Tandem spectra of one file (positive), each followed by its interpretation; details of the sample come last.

MsmsSpectrum(spectrumId="F1", selectedIonMz=349.0373, charge="1+", peakList=[(137.046, 999, "C5H5N4O+"), (70.066, 293, "C4H8N+"), (84.081, 290, "C5H10N+"), (86.097, 187), (122.097, 180, "C8H12N+"), (81.070, 173, "C6H9+"), (67.055, 151, "C5H7+"), (93.070, 145, "C7H9+"), (349.037, 142, "C12H14KN4O4S+ precursor"), (91.055, 131, "C7H7+"), (79.055, 126, "C6H7+"), (317.160, 117), (105.070, 117, "C8H9+"), (108.081, 115, "C7H10N+"), (95.086, 102, "C7H11+"), (107.086, 101, "C8H11+"), (119.086, 98, "C9H11+"), (129.102, 91), (69.071, 90, "C5H9+"), (121.102, 88, "C9H13+"), (153.041, 84, "C5H5N4O2+"), (72.081, 81, "C4H10N+")])
Assignment: Likely Sulfadimethoxine, COc1cc(NS(=O)(=O)c2ccc(N)cc2)nc(OC)n1 (C12H14N4O4S, [M+K]+). A better scan would help confirm this. Observed at 2.5 min.
Possible structures for C12H14N4O4S [M+K]+ (probability): Sulfadimethoxine, COc1cc(NS(=O)(=O)c2ccc(N)cc2)nc(OC)n1 0.74 | none of these 0.26

MsmsSpectrum(spectrumId="F2", selectedIonMz=132.1023, charge="1+", peakList=[(86.097, 999, "C5H12N+"), (84.045, 134, "C4H6NO+"), (90.055, 113, "C3H8NO2+"), (87.100, 63), (69.070, 56, "C5H9+"), (85.048, 43)])
Assignment: Tentatively Leucine, CC(C)CC(N)C(=O)O or a related isomer (C6H13NO2, [M+H]+). Class: Carboxylic acids and derivatives. Observed at 2.5 min.
Possible structures for C6H13NO2 [M+H]+ (probability): Leucine, CC(C)CC(N)C(=O)O 0.65 | Isoleucine, CCC(C)C(N)C(=O)O 0.05 | none of these 0.30

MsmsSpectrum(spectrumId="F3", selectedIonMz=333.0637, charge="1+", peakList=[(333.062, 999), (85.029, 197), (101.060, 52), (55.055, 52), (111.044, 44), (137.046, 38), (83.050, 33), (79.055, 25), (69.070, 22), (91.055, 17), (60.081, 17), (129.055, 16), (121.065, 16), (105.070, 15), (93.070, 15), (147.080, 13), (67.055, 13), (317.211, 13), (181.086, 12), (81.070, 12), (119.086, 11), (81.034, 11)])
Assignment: By mass alone: 119.086 C9H11+, 105.070 C8H9+, 101.060 C5H9O2+, 93.070 C7H9+, 91.055 C7H7+, 85.029 C4H5O2+, 83.050 C5H7O+, 81.070 C6H9+, 81.034 C5H5O+, 79.055 C6H7+, 69.070 C5H9+, 67.055 C5H7+, 60.081 C3H10N+, 55.055 C4H7+. Commonly read as 85.029 (the acylcarnitine marker), though other structures fit. Candidate ion formulas, none certain: C13H17O8S+, score 0.49. Observed at 2.5 min.

MsmsSpectrum(spectrumId="F4", selectedIonMz=273.0761, charge="1+", peakList=[(273.075, 999, "C15H13O5+ precursor"), (123.044, 985, "C7H7O2+"), (95.049, 414, "C6H7O+"), (107.049, 384, "C7H7O+"), (179.034, 344, "C9H7O4+"), (151.039, 280, "C8H7O3+"), (255.065, 196, "C15H11O4+"), (227.070, 188, "C14H11O3+"), (153.018, 157, "C7H5O4+"), (225.054, 109, "C14H9O3+"), (124.048, 67), (271.060, 63), (121.029, 57, "C7H5O2+")])
Assignment: Tentatively BIDD:ER0071, O=C1c2c(O)cc(O)cc2OCC1c1ccc(O)cc1 (C15H12O5, [M+H]+). Class: Isoflavonoids. Observed at 2.6 min.
Possible structures for C15H12O5 [M+H]+ (probability): BIDD:ER0071, O=C1c2c(O)cc(O)cc2OCC1c1ccc(O)cc1 0.52 | 6-Hydroxydihydrodaidzein, O=C1c2cc(O)c(O)cc2OCC1c1ccc(O)cc1 0.18 | 8-Hydroxydihydrodaidzein, O=C1c2ccc(O)c(O)c2OCC1c1ccc(O)cc1 0.05 | 7,8-dihydroxy-3-(4-hydroxyphenyl)-3,4-dihydrochromen-2-one, O=C1Oc2c(ccc(O)c2O)CC1c1ccc(O)cc1 0.04 | none of these 0.21

MsmsSpectrum(spectrumId="F5", selectedIonMz=246.2434, charge="1+", peakList=[(246.242, 999, "C14H32NO2+ precursor"), (227.183, 183), (88.076, 142), (70.066, 113), (106.087, 85), (57.071, 77, "C4H9+"), (228.232, 60, "C14H30NO+"), (102.092, 41), (85.029, 38), (55.055, 35, "C4H7+"), (205.131, 33), (181.178, 32), (81.070, 32, "C6H9+"), (69.070, 28, "C5H9+"), (95.086, 27, "C7H11+"), (86.097, 26), (107.085, 24, "C8H11+"), (83.086, 24, "C6H11+"), (71.086, 22, "C5H11+"), (67.055, 21, "C5H7+"), (93.070, 20, "C7H9+"), (121.101, 20, "C9H13+")])
Assignment: Composition C14H32NO2+; not identified further. Class: Fatty Acyls. Observed at 2.6 min.

MsmsSpectrum(spectrumId="F6", selectedIonMz=393.2269, charge="1+", peakList=[(393.224, 999, "C20H34NaO6+ precursor"), (375.214, 150, "C20H32NaO5+"), (376.216, 33), (149.023, 21, "C8H5O3+"), (70.066, 13), (84.081, 11), (120.081, 7), (86.097, 6), (72.081, 6)])
Assignment: Tentatively 6-keto-PGF1a, CCCCCC(O)C=CC1C(O)CC(O)C1CC(=O)CCCCC(=O)O (C20H34O6, [M+Na]+). Observed at 2.5 min.
Possible structures for C20H34O6 [M+Na]+ (probability): 6-keto-PGF1a, CCCCCC(O)C=CC1C(O)CC(O)C1CC(=O)CCCCC(=O)O 0.69 | grayanotoxin III, CC1(O)CC23CC(O)C4(O)C(CC(O)C4(C)C)C(C)(O)C2CCC1C3O 0.05 | CC1(O)CC23CC1CCC2C(C)(O)C1CC(O)C(C)(C)C1(O)C(O)C3O 0.04 | Kalmanol, CC1(O)CC2(O)CC(O)C3(O)C(CC(O)C3(C)C)C(C)(O)C3CCC1C32 0.03 | none of these 0.19

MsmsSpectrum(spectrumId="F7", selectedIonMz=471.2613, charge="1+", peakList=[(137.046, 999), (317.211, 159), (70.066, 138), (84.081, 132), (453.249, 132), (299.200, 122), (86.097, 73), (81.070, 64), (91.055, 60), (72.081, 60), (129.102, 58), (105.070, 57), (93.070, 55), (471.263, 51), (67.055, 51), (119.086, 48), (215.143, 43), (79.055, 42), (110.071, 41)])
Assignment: By mass alone: 105.070 C8H9+, 93.070 C7H9+, 91.055 C7H7+, 86.097 C5H12N+, 84.081 C5H10N+, 81.070 C6H9+, 72.081 C4H10N+, 70.066 C4H8N+, 67.055 C5H7+. Candidate ion formulas, none certain: C25H35N4O5+, score 0.31. Observed at 2.6 min.

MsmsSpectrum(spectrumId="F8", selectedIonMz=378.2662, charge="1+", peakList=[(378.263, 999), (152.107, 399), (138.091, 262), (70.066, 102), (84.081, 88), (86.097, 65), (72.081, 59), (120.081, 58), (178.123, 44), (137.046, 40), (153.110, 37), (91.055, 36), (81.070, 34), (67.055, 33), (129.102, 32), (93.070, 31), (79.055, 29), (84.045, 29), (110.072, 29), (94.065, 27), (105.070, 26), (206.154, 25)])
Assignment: Candidate ion formulas, none certain: C22H36NO4+, score 0.75. If C22H36NO4+: fragments: 206.154 C13H20NO+, 178.123 C11H16NO+, 152.107 C9H14NO+, 138.091 C8H12NO+, 120.081 C8H10N+, 105.070 C8H9+, 94.065 C6H8N+, 93.070 C7H9+, 91.055 C7H7+, 86.097 C5H12N+, 84.081 C5H10N+, 84.045 C4H6NO+, 81.070 C6H9+, 79.055 C6H7+, 72.081 C4H10N+, 70.066 C4H8N+, 67.055 C5H7+. Observed at 2.5 min.

MsmsSpectrum(spectrumId="F9", selectedIonMz=104.1076, charge="1+", peakList=[(104.107, 999, "C5H14NO+ precursor"), (60.045, 245, "C2H6NO+"), (58.066, 238, "C3H8N+"), (60.081, 235, "C3H10N+"), (87.044, 99), (86.061, 47), (85.029, 40), (56.050, 37, "C3H6N+"), (102.092, 37), (88.040, 32), (61.011, 31), (56.966, 30), (69.034, 25), (79.055, 21), (57.071, 19, "C4H9+"), (55.055, 18, "C4H7+"), (102.055, 15), (102.081, 13), (53.039, 12, "C4H5+"), (86.032, 11), (79.018, 11), (95.049, 10)])
Assignment: Best ion formula, uncertain: C5H14NO+. Possibly formed in the source. Observed at 2.5 min.

MsmsSpectrum(spectrumId="F10", selectedIonMz=344.2804, charge="1+", peakList=[(70.066, 999), (84.081, 641), (81.070, 536, "C6H9+"), (86.097, 506), (327.232, 421), (95.086, 394, "C7H11+"), (105.070, 370, "C8H9+"), (67.055, 364, "C5H7+"), (93.070, 357, "C7H9+"), (107.086, 295, "C8H11+"), (91.055, 294, "C7H7+"), (72.081, 291), (120.081, 289), (159.117, 284, "C12H15+"), (69.070, 272, "C5H9+"), (119.086, 258, "C9H11+"), (55.055, 237, "C4H7+"), (79.055, 232, "C6H7+"), (109.101, 231, "C8H13+"), (121.101, 223, "C9H13+"), (308.258, 214, "C19H34NO2+"), (253.194, 211)])
Assignment: Best ion formula, uncertain: C19H38NO4+. Observed at 2.5 min.

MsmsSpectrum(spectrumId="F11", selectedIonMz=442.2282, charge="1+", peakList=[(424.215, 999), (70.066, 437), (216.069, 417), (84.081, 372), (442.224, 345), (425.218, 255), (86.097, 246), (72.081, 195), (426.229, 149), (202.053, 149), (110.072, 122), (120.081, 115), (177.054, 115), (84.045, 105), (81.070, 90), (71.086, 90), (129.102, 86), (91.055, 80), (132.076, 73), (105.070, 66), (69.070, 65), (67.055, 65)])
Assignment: By mass alone: 120.081 C8H10N+, 105.070 C8H9+, 91.055 C7H7+, 86.097 C5H12N+, 84.081 C5H10N+, 84.045 C4H6NO+, 81.070 C6H9+, 72.081 C4H10N+, 71.086 C5H11+, 70.066 C4H8N+, 69.070 C5H9+, 67.055 C5H7+. Commonly read as 84.081 (lysine or pipecolate immonium), 70.066 (proline immonium), though other structures fit. Observed at 2.5 min.

MsmsSpectrum(spectrumId="F12", selectedIonMz=520.3085, charge="1+", peakList=[(520.307, 999, "C27H47NNaO5S+ precursor"), (70.066, 969, "C4H8N+"), (84.081, 843, "C5H10N+"), (86.097, 586, "C5H12N+"), (129.102, 411), (456.308, 399, "C26H43NNaO4+"), (72.081, 309, "C4H10N+"), (84.045, 297, "C4H6NO+"), (148.004, 288), (110.072, 258), (95.086, 195, "C7H11+"), (184.073, 187, "C10H11NNaO+"), (119.086, 186, "C9H11+"), (81.070, 180, "C6H9+"), (104.107, 178, "C5H14NO+"), (93.070, 175, "C7H9+"), (120.081, 163, "C8H10N+"), (264.268, 155), (159.117, 149, "C12H15+"), (133.101, 147, "C10H13+"), (145.101, 146, "C11H13+"), (102.055, 139, "C4H8NO2+")])
Assignment: Best ion formula, uncertain: C27H47NNaO5S+. A better scan would help confirm this. Observed at 2.6 min.

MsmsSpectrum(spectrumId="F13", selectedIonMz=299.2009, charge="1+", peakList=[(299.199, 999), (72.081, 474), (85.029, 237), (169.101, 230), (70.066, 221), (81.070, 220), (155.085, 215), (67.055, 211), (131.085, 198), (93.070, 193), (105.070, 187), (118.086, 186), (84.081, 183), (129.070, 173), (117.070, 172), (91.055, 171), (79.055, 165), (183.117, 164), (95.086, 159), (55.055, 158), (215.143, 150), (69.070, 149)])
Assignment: By mass alone: 169.101 C13H13+, 155.085 C12H11+, 131.085 C10H11+, 129.070 C10H9+, 117.070 C9H9+, 105.070 C8H9+, 95.086 C7H11+, 93.070 C7H9+, 91.055 C7H7+, 85.029 C4H5O2+, 84.081 C5H10N+, 81.070 C6H9+, 79.055 C6H7+, 72.081 C4H10N+, 70.066 C4H8N+, 69.070 C5H9+, 67.055 C5H7+, 55.055 C4H7+. Commonly read as 91.055 (benzyl or tropylium), 84.081 (lysine or pipecolate immonium), 70.066 (proline immonium), though other structures fit. Observed at 2.6 min.

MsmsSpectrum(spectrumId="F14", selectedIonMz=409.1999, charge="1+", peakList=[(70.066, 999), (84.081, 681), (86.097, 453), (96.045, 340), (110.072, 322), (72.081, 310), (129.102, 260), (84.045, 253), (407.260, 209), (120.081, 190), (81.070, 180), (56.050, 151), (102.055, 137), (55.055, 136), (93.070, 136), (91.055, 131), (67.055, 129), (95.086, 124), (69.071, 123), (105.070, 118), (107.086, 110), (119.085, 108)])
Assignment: By mass alone: 120.081 C8H10N+, 119.085 C9H11+, 107.086 C8H11+, 105.070 C8H9+, 102.055 C4H8NO2+, 96.045 C5H6NO+, 95.086 C7H11+, 93.070 C7H9+, 91.055 C7H7+, 86.097 C5H12N+, 84.081 C5H10N+, 84.045 C4H6NO+, 81.070 C6H9+, 72.081 C4H10N+, 70.066 C4H8N+, 69.071 C5H9+, 67.055 C5H7+, 56.050 C3H6N+, 55.055 C4H7+. Commonly read as 120.081 (phenylalanine immonium), 86.097 (leucine or isoleucine immonium), 84.081 (lysine or pipecolate immonium), though other structures fit. Observed at 2.5 min.

MsmsSpectrum(spectrumId="F15", selectedIonMz=498.2921, charge="1+", peakList=[(70.066, 999, "C4H8N+"), (86.097, 959, "C5H12N+"), (84.081, 880, "C5H10N+"), (126.022, 643, "C2H8NO3S+"), (462.264, 546), (129.102, 411), (84.045, 396, "C4H6NO+"), (337.252, 361), (110.071, 296), (72.081, 281, "C4H10N+"), (120.081, 215, "C8H10N+"), (184.073, 188, "C9H12O4+•"), (56.050, 161, "C3H6N+"), (108.048, 145, "C3H10NOS+"), (463.269, 143), (107.086, 139, "C8H11+"), (105.070, 138, "C8H9+"), (319.242, 133), (209.132, 132, "C16H17+"), (55.055, 127, "C4H7+"), (81.070, 123, "C6H9+"), (159.117, 122, "C12H15+")])
Assignment: Best ion formula, uncertain: C23H48NO6S2+. Possibly formed in the source. Observed at 2.5 min.

MsmsSpectrum(spectrumId="F16", selectedIonMz=452.3128, charge="1+", peakList=[(110.071, 999, "C5H8N3+"), (452.312, 762, "C24H42N3O5+ precursor"), (70.066, 375, "C4H8N+"), (84.081, 291, "C5H10N+"), (156.077, 216, "C6H10N3O2+"), (86.097, 212, "C5H12N+"), (72.081, 137, "C4H10N+"), (95.061, 120, "C5H7N2+"), (129.102, 116, "C6H13N2O+"), (83.061, 110, "C4H7N2+"), (120.081, 105, "C8H10N+"), (55.055, 101, "C4H7+"), (406.306, 97, "C23H40N3O3+"), (84.045, 96, "C4H6NO+"), (81.070, 85, "C6H9+"), (95.086, 74, "C7H11+"), (67.055, 73, "C5H7+"), (69.070, 64, "C5H9+"), (112.087, 64, "C5H10N3+"), (93.070, 62, "C7H9+"), (93.045, 60, "C5H5N2+"), (107.086, 59, "C8H11+")])
Assignment: Likely formula C24H41N3O5 ([M+H]+, ion C24H42N3O5+). Class: Carboxylic acids and derivatives. A better scan would help confirm this. Observed at 2.5 min.
Possible structures for C24H41N3O5 [M+H]+ (probability): O=C(O)CCCCCCCCCCCCCCCCC(=O)NC(Cc1cnc[nH]1)C(=O)O (in silico) 0.08 | O=C(CCCCCCCC1OC1CCCCCCCCO)NC(Cc1cnc[nH]1)C(=O)O (in silico) 0.05 | none of these 0.87

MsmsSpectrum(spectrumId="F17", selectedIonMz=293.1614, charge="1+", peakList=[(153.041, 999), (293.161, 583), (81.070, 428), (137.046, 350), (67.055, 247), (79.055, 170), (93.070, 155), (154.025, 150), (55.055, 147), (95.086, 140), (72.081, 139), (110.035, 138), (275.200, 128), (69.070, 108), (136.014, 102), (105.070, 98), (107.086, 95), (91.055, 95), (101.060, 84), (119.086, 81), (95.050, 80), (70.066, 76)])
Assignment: By mass alone: 119.086 C9H11+, 107.086 C8H11+, 105.070 C8H9+, 101.060 C5H9O2+, 95.086 C7H11+, 95.050 C6H7O+, 93.070 C7H9+, 91.055 C7H7+, 81.070 C6H9+, 79.055 C6H7+, 72.081 C4H10N+, 70.066 C4H8N+, 69.070 C5H9+, 67.055 C5H7+, 55.055 C4H7+. Candidate ion formulas, none certain: C14H21N4O3+, score 0.34. Observed at 2.6 min.

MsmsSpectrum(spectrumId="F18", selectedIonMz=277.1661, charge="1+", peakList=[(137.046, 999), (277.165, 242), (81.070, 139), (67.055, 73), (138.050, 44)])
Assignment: By mass alone: 81.070 C6H9+, 67.055 C5H7+. Candidate ion formulas, none certain: C14H21N4O2+, score 0.35. Observed at 2.6 min.

MsmsSpectrum(spectrumId="F19", selectedIonMz=171.1501, charge="1+", peakList=[(171.149, 999, "C9H19N2O+ precursor"), (72.045, 953, "C3H6NO+"), (89.071, 899, "C3H9N2O+"), (84.045, 445, "C4H6NO+"), (83.086, 302, "C6H11+"), (130.050, 299), (55.055, 285, "C4H7+"), (93.058, 180, "C6H7N+•"), (70.066, 179, "C4H8N+"), (86.097, 140, "C5H12N+"), (72.081, 139, "C4H10N+"), (111.044, 137), (92.050, 129, "C6H6N+"), (69.071, 109, "C5H9+"), (117.070, 105), (131.086, 100), (88.953, 91), (153.091, 86), (81.070, 81, "C6H9+"), (67.055, 79, "C5H7+"), (126.091, 77, "C7H12NO+"), (84.081, 74, "C5H10N+")])
Assignment: Likely formula C9H18N2O ([M+H]+, ion C9H19N2O+). Observed at 2.5 min.
Possible structures for C9H18N2O [M+H]+ (probability): 3-Cyclohexyl-1,1-dimethylurea, CN(C)C(=O)NC1CCCCC1 0.14 | none of these 0.86

MsmsSpectrum(spectrumId="F20", selectedIonMz=252.1572, charge="1+", peakList=[(252.157, 999, "C12H23NNaO3+ precursor"), (137.060, 334, "C8H9O2+"), (72.081, 229, "C4H10N+"), (81.070, 138, "C6H9+"), (95.086, 128, "C7H11+"), (67.055, 110, "C5H7+"), (79.055, 92, "C6H7+"), (136.062, 92), (93.070, 90, "C7H9+"), (55.055, 75, "C4H7+"), (91.055, 75, "C7H7+"), (107.086, 72, "C8H11+"), (105.070, 68, "C8H9+"), (69.070, 68, "C5H9+"), (84.081, 62, "C5H10N+"), (109.101, 61, "C8H13+"), (57.071, 54, "C4H9+"), (133.101, 52, "C10H13+"), (119.086, 50, "C9H11+"), (121.101, 50, "C9H13+"), (70.066, 49, "C4H8N+"), (109.065, 48, "C7H9O+")])
Assignment: Likely formula C12H23NO3 ([M+Na]+, ion C12H23NNaO3+). This ion alone may not settle the call. Observed at 2.5 min.

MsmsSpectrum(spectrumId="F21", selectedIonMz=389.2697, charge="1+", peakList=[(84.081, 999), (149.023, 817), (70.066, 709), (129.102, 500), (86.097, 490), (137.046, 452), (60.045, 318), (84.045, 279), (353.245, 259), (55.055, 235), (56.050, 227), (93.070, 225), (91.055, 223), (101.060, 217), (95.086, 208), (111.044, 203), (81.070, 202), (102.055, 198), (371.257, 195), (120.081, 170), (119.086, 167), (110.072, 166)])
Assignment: By mass alone: 120.081 C8H10N+, 119.086 C9H11+, 102.055 C4H8NO2+, 101.060 C5H9O2+, 95.086 C7H11+, 93.070 C7H9+, 91.055 C7H7+, 86.097 C5H12N+, 84.081 C5H10N+, 84.045 C4H6NO+, 81.070 C6H9+, 70.066 C4H8N+, 60.045 C2H6NO+, 56.050 C3H6N+, 55.055 C4H7+. Commonly read as 120.081 (phenylalanine immonium), 91.055 (benzyl or tropylium), 86.097 (leucine or isoleucine immonium), though other structures fit. Observed at 2.5 min.

MsmsSpectrum(spectrumId="F22", selectedIonMz=498.3264, charge="1+", peakList=[(462.263, 999), (126.022, 909, "C2H8NO3S+"), (70.066, 892, "C4H8N+"), (84.081, 813, "C5H10N+"), (86.097, 770, "C5H12N+"), (337.252, 718, "C24H33O+"), (108.048, 413, "C3H10NOS+"), (129.102, 386), (104.107, 375, "C5H14NO+"), (444.293, 363, "C27H42NO2S+"), (110.071, 344), (84.045, 331, "C4H6NO+"), (209.132, 327, "C16H17+"), (319.241, 325, "C24H31+"), (81.070, 301, "C6H9+"), (72.081, 294, "C4H10N+"), (380.294, 280, "C26H38NO+"), (119.086, 274, "C9H11+"), (105.070, 268, "C8H9+"), (463.267, 268), (184.073, 257, "C9H12O4+•"), (331.081, 257)])
Assignment: Best ion formula, uncertain: C27H48NO5S+. Class: Steroids and steroid derivatives. Observed at 2.6 min.

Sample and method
Sample origin: Mus musculus
Mass spectrometer: Q Exactive Plus
Sample metadata: health: acute Chagas disease (T. cruzi infected); treatment: vehicle; intestine segment position: B; time: 10 days of treatment; material: large intestine tissue
Project: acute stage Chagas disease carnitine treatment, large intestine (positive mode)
